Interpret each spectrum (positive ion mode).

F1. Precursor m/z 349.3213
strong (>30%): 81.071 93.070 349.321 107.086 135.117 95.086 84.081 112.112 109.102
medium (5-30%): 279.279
Tentative formulas, best first: C22H41N2O+, score 0.71. The first would be C22H40N2O as [M+H]+. Assuming C22H41N2O+: assigned ions: 279.279 C18H35N2+, 135.117 C10H15+, 112.112 C7H14N+, 109.102 C8H13+, 107.086 C8H11+, 95.086 C7H11+, 93.070 C7H9+, 84.081 C5H10N+, 81.071 C6H9+. tR 7.6 min.

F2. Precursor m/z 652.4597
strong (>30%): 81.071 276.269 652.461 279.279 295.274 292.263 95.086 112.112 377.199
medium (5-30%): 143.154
By mass alone: 143.154 C8H19N2+, 112.112 C7H14N+, 95.086 C7H11+, 81.071 C6H9+. tR 7.7 min.

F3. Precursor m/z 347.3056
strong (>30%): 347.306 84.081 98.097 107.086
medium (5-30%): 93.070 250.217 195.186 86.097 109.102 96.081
Tentative formulas, best first: C22H39N2O+, score 0.76. The first would be C22H38N2O as [M+H]+. Assuming C22H39N2O+: peaks explained: 250.217 C16H28NO+, 195.186 C12H23N2+, 109.102 C8H13+, 107.086 C8H11+, 98.097 C6H12N+, 96.081 C6H10N+, 93.070 C7H9+, 86.097 C5H12N+, 84.081 C5H10N+. tR 7.6 min.

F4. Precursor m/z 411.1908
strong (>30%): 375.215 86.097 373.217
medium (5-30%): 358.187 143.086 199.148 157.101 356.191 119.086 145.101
Precursor loses HCl to 375.215. By mass alone: 157.101 C12H13+, 145.101 C11H13+, 143.086 C11H11+, 119.086 C9H11+, 86.097 C5H12N+. tR 7.6 min.

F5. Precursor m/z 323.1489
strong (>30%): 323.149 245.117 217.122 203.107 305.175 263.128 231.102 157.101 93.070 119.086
C17H23O6+; most likely C17H22O6 as [M+H]+. No structure assigned. (p = 0.87). tR 7.6 min.
Annotated peaks: m/z 93.070 C7H9+; m/z 119.086 C9H11+; m/z 157.101 C12H13+; m/z 203.107 C13H15O2+; m/z 217.122 C14H17O2+; m/z 231.102 C14H15O3+; m/z 245.117 C15H17O3+; m/z 263.128 C15H19O4+; m/z 323.149 C17H23O6+ (precursor)

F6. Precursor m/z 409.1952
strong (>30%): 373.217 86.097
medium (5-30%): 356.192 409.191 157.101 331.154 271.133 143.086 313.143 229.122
By mass alone: 157.101 C12H13+, 143.086 C11H11+, 86.097 C5H12N+. tR 7.6 min.

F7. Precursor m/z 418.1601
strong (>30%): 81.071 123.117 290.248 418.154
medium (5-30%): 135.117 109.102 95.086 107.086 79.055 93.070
By mass alone: 135.117 C10H15+, 123.117 C9H15+, 109.102 C8H13+, 107.086 C8H11+, 95.086 C7H11+, 93.070 C7H9+, 81.071 C6H9+, 79.055 C6H7+. tR 7.7 min.

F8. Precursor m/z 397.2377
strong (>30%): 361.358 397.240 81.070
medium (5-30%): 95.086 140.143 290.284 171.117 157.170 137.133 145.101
Best ion formula, uncertain: C25H33O4+. Some main peaks are unassigned, so the spectrum may be mixed. tR 8.0 min.

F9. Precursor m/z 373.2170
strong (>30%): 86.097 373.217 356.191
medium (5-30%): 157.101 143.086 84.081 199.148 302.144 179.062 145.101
Precursor loses NH3 to 356.191. By mass alone: 157.101 C12H13+, 145.101 C11H13+, 143.086 C11H11+, 86.097 C5H12N+, 84.081 C5H10N+. tR 7.5 min.

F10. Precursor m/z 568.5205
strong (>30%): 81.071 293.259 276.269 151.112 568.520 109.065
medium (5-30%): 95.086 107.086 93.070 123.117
By mass alone: 151.112 C10H15O+, 123.117 C9H15+, 109.065 C7H9O+, 107.086 C8H11+, 95.086 C7H11+, 93.070 C7H9+, 81.071 C6H9+. tR 7.7 min.

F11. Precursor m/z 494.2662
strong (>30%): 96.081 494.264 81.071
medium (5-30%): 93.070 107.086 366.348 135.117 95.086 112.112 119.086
By mass alone: 135.117 C10H15+, 119.086 C9H11+, 112.112 C7H14N+, 107.086 C8H11+, 96.081 C6H10N+, 95.086 C7H11+, 93.070 C7H9+, 81.071 C6H9+. tR 7.8 min.

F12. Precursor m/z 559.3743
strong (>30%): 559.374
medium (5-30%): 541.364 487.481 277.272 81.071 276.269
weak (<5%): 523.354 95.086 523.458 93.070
Best ion formula, uncertain: C32H51N2O6+. A better scan would help confirm this. (p = 0.70). tR 8.0 min.
Annotated peaks: m/z 81.071 C6H9+; m/z 93.070 C7H9+; m/z 95.086 C7H11+; m/z 276.269 C19H34N+; m/z 523.354 C32H47N2O4+; m/z 541.364 C32H49N2O5+; m/z 559.374 C32H51N2O6+ (precursor)

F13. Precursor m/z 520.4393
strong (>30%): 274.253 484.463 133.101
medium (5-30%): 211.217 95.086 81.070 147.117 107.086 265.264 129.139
By mass alone: 147.117 C11H15+, 133.101 C10H13+, 129.139 C7H17N2+, 107.086 C8H11+, 95.086 C7H11+, 81.070 C6H9+. tR 7.7 min.

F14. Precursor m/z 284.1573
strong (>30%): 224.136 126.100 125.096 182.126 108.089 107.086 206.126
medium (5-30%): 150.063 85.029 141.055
Composition C15H23O5+; not identified further. The selected precursor is its M+1 isotope peak. tR 7.9 min.

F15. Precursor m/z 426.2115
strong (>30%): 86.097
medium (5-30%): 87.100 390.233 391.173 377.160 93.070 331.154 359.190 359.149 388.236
Best ion formula, uncertain: C21H32NO8+. A better scan would help confirm this. (p = 0.88). tR 7.6 min.
Annotated peaks: m/z 93.070 C7H9+; m/z 331.154 C19H23O5+; m/z 359.149 C20H23O6+; m/z 377.160 C20H25O7+

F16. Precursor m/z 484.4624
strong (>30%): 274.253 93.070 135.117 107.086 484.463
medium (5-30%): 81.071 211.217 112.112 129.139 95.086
C32H58N3+; most likely C32H57N3 as [M+H]+. No structure assigned. (p = 0.76). tR 7.6 min.
Annotated peaks: m/z 81.071 C6H9+; m/z 93.070 C7H9+; m/z 95.086 C7H11+; m/z 107.086 C8H11+; m/z 112.112 C7H14N+; m/z 129.139 C7H17N2+; m/z 135.117 C10H15+; m/z 211.217 C13H27N2+; m/z 274.253 C19H32N+; m/z 484.463 C32H58N3+ (precursor)

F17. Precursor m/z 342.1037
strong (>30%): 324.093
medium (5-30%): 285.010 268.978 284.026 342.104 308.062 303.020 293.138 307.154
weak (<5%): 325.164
Precursor loses H2O to 324.093. Tentative formulas, best first: C21H13FN3O+, score 0.56; C15H21ClN3O2S+, score 0.12. The first would be C21H12FN3O as [M+H]+. tR 7.8 min.

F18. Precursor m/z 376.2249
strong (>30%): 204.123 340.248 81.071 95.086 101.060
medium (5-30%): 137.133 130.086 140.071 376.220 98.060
Best ion formula, uncertain: C20H35KNO3+. Another ion of the same compound would help confirm this. (p = 0.85). tR 7.9 min.
Annotated peaks: m/z 81.071 C6H9+; m/z 95.086 C7H11+; m/z 98.060 C5H8NO+; m/z 101.060 C5H9O2+; m/z 130.086 C6H12NO2+; m/z 137.133 C10H17+; m/z 140.071 C7H10NO2+

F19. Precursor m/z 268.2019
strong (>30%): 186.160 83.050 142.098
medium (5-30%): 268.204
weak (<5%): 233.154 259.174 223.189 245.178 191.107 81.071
Best ion formula, uncertain: C14H26N3O2+. (p = 0.88). tR 7.8 min.
Annotated peaks: m/z 83.050 C5H7O+; m/z 142.098 C6H12N3O+; m/z 186.160 C9H20N3O+; m/z 268.204 C14H26N3O2+ (precursor)

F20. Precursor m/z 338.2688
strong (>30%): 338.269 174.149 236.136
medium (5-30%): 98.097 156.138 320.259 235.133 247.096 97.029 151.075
C20H36NO3+; most likely C20H35NO3 as [M+H]+. No structure assigned. tR 7.9 min.

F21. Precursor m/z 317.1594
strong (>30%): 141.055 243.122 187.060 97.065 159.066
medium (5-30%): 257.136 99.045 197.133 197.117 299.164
Best ion formula, uncertain: C15H25O7+. (p = 0.52). tR 7.7 min.
Annotated peaks: m/z 97.065 C6H9O+; m/z 99.045 C5H7O2+; m/z 141.055 C7H9O3+; m/z 159.066 C7H11O4+; m/z 187.060 C8H11O5+; m/z 197.117 C11H17O3+

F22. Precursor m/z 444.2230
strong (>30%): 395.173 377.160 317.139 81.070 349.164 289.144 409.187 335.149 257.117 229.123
C21H34NO9+; most likely C21H30O9 as [M+NH4]+. No structure assigned. (p = 0.95). tR 8.0 min.
Annotated peaks: m/z 81.070 C6H9+; m/z 229.123 C15H17O2+; m/z 317.139 C18H21O5+; m/z 377.160 C20H25O7+; m/z 409.187 C21H29O8+

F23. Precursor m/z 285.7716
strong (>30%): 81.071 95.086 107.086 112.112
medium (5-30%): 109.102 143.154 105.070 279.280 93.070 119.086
By mass alone: 81.071 C6H9+. tR 8.0 min.

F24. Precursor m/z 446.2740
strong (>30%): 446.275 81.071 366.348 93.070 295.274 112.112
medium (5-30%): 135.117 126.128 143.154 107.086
By mass alone: 143.154 C8H19N2+, 135.117 C10H15+, 126.128 C8H16N+, 112.112 C7H14N+, 107.086 C8H11+, 93.070 C7H9+, 81.071 C6H9+. tR 7.8 min.

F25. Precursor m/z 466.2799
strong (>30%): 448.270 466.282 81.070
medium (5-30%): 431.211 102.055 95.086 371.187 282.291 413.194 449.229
C25H40NO7+; most likely C25H39NO7 as [M+H]+. No structure assigned. (p = 0.73). tR 7.8 min.
Annotated peaks: m/z 81.070 C6H9+; m/z 95.086 C7H11+; m/z 102.055 C4H8NO2+; m/z 371.187 C22H27O5+; m/z 448.270 C25H38NO6+; m/z 466.282 C25H40NO7+ (precursor)

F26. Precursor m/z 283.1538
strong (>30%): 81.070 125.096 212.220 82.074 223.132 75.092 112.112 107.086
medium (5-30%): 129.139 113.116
C15H23O5+; most likely C15H22O5 as [M+H]+. No structure assigned. tR 8.0 min.

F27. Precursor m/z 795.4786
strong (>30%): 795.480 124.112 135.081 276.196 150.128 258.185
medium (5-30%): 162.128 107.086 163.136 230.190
By mass alone: 162.128 C11H16N+, 150.128 C10H16N+, 135.081 C9H11O+, 124.112 C8H14N+, 107.086 C8H11+. tR 7.9 min.

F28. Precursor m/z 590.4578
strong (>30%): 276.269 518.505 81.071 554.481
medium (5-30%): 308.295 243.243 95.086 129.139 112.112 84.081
By mass alone: 129.139 C7H17N2+, 112.112 C7H14N+, 95.086 C7H11+, 84.081 C5H10N+, 81.071 C6H9+. tR 7.5 min.

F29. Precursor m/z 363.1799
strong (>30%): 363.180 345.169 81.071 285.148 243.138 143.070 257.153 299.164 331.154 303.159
C20H27O6+; most likely C20H26O6 as [M+H]+. No structure assigned. (p = 0.87). tR 7.8 min.
Annotated peaks: m/z 81.071 C6H9+; m/z 143.070 C7H11O3+; m/z 243.138 C16H19O2+; m/z 257.153 C17H21O2+; m/z 285.148 C18H21O3+; m/z 299.164 C19H23O3+; m/z 303.159 C18H23O4+; m/z 331.154 C19H23O5+; m/z 363.180 C20H27O6+ (precursor)

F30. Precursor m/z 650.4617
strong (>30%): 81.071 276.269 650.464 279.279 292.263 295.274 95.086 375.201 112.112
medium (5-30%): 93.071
By mass alone: 112.112 C7H14N+, 95.086 C7H11+, 93.071 C7H9+, 81.071 C6H9+. tR 7.8 min.

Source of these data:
Source given for the study: environmental samples
Acquired on: Q Exactive
Study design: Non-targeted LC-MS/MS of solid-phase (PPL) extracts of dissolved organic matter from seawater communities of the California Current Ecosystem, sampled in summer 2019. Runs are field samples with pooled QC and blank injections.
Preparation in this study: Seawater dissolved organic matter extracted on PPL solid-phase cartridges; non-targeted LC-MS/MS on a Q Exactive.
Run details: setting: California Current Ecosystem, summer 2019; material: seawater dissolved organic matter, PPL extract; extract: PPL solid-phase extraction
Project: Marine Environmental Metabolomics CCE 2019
